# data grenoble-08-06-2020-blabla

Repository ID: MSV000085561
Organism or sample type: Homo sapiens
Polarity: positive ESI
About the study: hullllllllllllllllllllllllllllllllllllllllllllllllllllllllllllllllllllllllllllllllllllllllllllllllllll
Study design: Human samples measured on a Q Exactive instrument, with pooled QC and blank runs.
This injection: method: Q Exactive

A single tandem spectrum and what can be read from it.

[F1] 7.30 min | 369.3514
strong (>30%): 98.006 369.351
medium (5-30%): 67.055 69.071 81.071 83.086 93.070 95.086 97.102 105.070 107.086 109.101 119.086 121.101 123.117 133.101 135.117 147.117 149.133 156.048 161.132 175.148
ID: Ion formula C27H45+; adduct and structure open. Class: Steroids and steroid derivatives. (p = 0.98).
Possible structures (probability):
- 5-beta-cholestan-3-beta,6-beta-diol, CC(C)CCCC(C)C1CCC2C3CC(O)C4CC(O)CCC4(C)C3CCC12C as [M+H-2H2O]+ 0.15
- Cholesterol, CC(C)CCCC(C)C1CCC2C3CC=C4CC(O)CCC4(C)C3CCC12C as [M+H-H2O]+ 0.04
- 5beta-cholestane-3alpha,7alpha-diol, CC(C)CCCC(C)C1CCC2C3C(O)CC4CC(O)CCC4(C)C3CCC12C as [M+H-2H2O]+ 0.03
- something else 0.78
Assigned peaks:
- 369.351: C27H45+ (precursor)
- 175.148: C13H19+
- 161.132: C12H17+
- 149.133: C11H17+
- 147.117: C11H15+
- 135.117: C10H15+
- 133.101: C10H13+
- 123.117: C9H15+
- 121.101: C9H13+
- 119.086: C9H11+
- 109.101: C8H13+
- 107.086: C8H11+
- 105.070: C8H9+
- 97.102: C7H13+
- 95.086: C7H11+
- 93.070: C7H9+
- 83.086: C6H11+
- 81.071: C6H9+
- 69.071: C5H9+
- 67.055: C5H7+
